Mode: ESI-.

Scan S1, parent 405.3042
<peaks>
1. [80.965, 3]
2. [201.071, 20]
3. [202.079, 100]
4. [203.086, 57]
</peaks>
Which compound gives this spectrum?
Formula candidates: C22H45O4S- 0.36. The spectrum may be mixed. tR 503 s. Energy setting: 30.

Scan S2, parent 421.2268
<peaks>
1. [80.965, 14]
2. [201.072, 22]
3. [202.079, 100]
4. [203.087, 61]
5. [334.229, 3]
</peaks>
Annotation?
Ion formula C20H37O7S-; adduct and structure open. This scan alone may not settle the call. tR 501 s. Energy setting: 30.

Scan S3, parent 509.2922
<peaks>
1. [189.092, 7] = C12H13O2-
2. [202.058, 3]
3. [202.079, 100]
4. [202.102, 6]
5. [203.086, 48]
6. [219.176, 6] = C15H23O-
</peaks>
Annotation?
Best ion formula, uncertain: C32H37N4O2-. (p = 0.51). tR 556 s. Energy setting: 30.

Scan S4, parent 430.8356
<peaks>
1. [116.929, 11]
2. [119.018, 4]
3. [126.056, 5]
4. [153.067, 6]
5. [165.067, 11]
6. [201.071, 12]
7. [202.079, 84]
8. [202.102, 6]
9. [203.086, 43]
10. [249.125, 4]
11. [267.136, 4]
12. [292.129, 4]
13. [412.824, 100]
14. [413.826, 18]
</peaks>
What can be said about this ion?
Losses from the precursor: H2O to 412.824. tR 506 s. Energy setting: 30.

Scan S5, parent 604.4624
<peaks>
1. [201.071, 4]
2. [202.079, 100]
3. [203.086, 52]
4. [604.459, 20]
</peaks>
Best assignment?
Best ion formula, uncertain: C33H66NO6S-. This scan alone may not settle the call. tR 540 s. Energy setting: 30.

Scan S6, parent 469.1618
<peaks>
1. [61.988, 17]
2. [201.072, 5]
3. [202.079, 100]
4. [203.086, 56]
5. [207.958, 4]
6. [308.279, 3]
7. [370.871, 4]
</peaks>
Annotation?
Formula candidates: C24H25N2O8- 0.71. The spectrum may be mixed. tR 520 s. Energy setting: 30.

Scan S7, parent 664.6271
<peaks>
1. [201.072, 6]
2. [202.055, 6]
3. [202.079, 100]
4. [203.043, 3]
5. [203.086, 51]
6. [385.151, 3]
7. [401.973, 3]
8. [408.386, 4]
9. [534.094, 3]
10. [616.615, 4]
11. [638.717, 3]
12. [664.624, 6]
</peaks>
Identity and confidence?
Best ion formula, uncertain: C42H82NO4-. This scan alone may not settle the call. tR 519 s. Energy setting: 30.

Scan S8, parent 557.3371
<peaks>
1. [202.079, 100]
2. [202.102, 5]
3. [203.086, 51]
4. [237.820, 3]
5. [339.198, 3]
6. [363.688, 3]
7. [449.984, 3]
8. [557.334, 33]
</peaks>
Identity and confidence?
Formula candidates: C27H49N4O6S- 0.66; C35H45N2O4- 0.14. The first would be C27H50N4O6S as [M-H]-. tR 549 s. Energy setting: 30.

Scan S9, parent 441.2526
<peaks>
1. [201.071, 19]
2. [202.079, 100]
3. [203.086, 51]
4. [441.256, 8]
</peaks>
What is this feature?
Formula candidates: C22H38N2O5P- 0.11. The spectrum may be mixed. tR 503 s. Energy setting: 30.

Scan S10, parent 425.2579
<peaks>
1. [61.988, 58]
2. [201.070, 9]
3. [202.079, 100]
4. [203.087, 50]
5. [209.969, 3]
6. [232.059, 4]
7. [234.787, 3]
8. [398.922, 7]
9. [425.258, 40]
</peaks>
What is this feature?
Formula candidates: C22H38N2O4P- 0.11. The spectrum may be mixed. tR 523 s. Energy setting: 30.

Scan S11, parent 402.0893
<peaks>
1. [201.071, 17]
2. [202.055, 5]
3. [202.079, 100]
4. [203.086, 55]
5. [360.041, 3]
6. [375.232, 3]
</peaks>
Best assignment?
Formula candidates: C16H21ClN3O5S- 0.18. tR 502 s. Energy setting: 30.

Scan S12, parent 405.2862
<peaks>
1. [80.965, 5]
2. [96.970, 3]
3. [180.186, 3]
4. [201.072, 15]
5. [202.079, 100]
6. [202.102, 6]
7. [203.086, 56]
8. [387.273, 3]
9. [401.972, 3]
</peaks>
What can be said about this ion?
Formula candidates: C22H37N4O3- 0.11. The spectrum may be mixed. tR 505 s. Energy setting: 30.

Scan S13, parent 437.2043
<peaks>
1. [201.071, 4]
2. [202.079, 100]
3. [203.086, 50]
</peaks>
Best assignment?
Formula candidates: C20H29N4O7- 0.33. The spectrum may be mixed. tR 540 s. Energy setting: 30.

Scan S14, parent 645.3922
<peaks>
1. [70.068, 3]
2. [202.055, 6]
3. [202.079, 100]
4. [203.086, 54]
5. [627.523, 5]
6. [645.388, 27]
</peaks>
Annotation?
Formula candidates: C37H58O7P- 0.89. The first would be C37H59O7P as [M-H]-. tR 550 s. Energy setting: 30.

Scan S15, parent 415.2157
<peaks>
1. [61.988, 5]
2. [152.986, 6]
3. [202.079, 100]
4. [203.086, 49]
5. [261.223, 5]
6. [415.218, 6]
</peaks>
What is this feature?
Formula candidates: C23H32N2O3P- 0.20. The spectrum may be mixed. tR 548 s. Energy setting: 30.

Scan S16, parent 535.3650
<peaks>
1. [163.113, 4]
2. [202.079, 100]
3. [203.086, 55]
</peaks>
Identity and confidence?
Formula candidates: C32H47N4O3- 0.15. tR 540 s. Energy setting: 30.

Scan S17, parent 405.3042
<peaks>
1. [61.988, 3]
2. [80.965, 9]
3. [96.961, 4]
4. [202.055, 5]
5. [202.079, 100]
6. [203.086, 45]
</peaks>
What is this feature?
Formula candidates: C22H45O4S- 0.32. The spectrum may be mixed. tR 553 s. Energy setting: 30.

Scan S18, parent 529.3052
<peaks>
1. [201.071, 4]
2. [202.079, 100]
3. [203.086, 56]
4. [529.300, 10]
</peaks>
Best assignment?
Formula candidates: C25H45N4O6S- 0.13. tR 541 s. Energy setting: 30.

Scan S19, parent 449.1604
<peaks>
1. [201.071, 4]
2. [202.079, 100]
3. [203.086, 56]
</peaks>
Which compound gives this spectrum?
Formula candidates: C18H31N2O7P2- 0.14. tR 540 s. Energy setting: 30.

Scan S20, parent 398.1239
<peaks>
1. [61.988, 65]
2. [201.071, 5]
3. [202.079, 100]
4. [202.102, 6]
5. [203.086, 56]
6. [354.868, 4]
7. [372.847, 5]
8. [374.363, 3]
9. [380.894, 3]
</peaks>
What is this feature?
Formula candidates: C21H20NO7- 0.88. The spectrum may be mixed. tR 519 s. Energy setting: 30.

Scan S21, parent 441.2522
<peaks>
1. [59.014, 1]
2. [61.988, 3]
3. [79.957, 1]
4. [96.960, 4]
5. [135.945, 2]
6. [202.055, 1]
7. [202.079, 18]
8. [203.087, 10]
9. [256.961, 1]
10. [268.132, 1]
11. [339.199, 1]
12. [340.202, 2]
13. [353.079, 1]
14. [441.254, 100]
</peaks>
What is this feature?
Formula candidates: C22H38N2O5P- 0.14. tR 556 s. Energy setting: 30.

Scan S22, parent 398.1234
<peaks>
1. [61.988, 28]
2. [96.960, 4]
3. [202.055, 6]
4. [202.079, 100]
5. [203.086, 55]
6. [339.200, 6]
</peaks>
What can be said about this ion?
Formula candidates: C13H24N3O9S- 0.08. The spectrum may be mixed. tR 547 s. Energy setting: 30.

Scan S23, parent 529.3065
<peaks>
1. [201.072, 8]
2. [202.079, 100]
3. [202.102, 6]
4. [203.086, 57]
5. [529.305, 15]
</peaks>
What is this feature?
Formula candidates: C25H45N4O6S- 0.38. tR 511 s. Energy setting: 30.

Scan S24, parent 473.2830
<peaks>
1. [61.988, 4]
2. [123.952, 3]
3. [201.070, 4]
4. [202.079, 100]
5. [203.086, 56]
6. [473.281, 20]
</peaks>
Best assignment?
Formula candidates: C27H41N2O3S- 0.23. tR 536 s. Energy setting: 30.

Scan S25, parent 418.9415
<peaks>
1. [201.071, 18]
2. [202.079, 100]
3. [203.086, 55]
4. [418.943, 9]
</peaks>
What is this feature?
Formula candidates: C18H12BrO3S2- 0.18. The spectrum may be mixed. tR 504 s. Energy setting: 30.

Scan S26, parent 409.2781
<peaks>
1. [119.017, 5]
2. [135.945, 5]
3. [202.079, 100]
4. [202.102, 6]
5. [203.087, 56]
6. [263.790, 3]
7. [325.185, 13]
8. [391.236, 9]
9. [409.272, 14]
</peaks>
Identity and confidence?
Formula candidates: C24H41O3S- 0.60. The first would be C24H42O3S as [M-H]-. If C24H41O3S-: peaks explained: 325.185 C18H29O3S-, 119.017 C4H7O2S-. The spectrum may be mixed. tR 551 s. Energy setting: 30.

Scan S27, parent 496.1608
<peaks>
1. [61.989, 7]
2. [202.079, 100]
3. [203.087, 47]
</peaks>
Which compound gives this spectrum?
Formula candidates: C26H26NO9- 0.90. The first would be C26H27NO9 as [M-H]-. tR 528 s. Energy setting: 30.

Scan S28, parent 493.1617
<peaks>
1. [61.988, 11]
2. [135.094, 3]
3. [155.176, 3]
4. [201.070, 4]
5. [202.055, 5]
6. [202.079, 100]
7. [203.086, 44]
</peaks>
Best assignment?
Formula candidates: C18H31N4O8P2- 0.14. The spectrum may be mixed. tR 525 s. Energy setting: 30.

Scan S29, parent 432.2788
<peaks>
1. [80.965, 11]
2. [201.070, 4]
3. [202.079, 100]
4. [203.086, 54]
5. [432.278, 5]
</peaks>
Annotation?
Formula candidates: C22H42NO5S- 0.81. The spectrum may be mixed. tR 548 s. Energy setting: 30.

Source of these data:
Instrument: Thermo Orbitrap Exploris 120
Run details: run type: pooled QC; chromatography: HILIC; ACQUITY UPLC BEH Amide (150 x 2.1 mm, 1.7 μm); material: Tumor cells
Title: Comparative Untargeted Metabolomics of TIGAR-Knockout and Control HT29 CL.16E Cells
Repository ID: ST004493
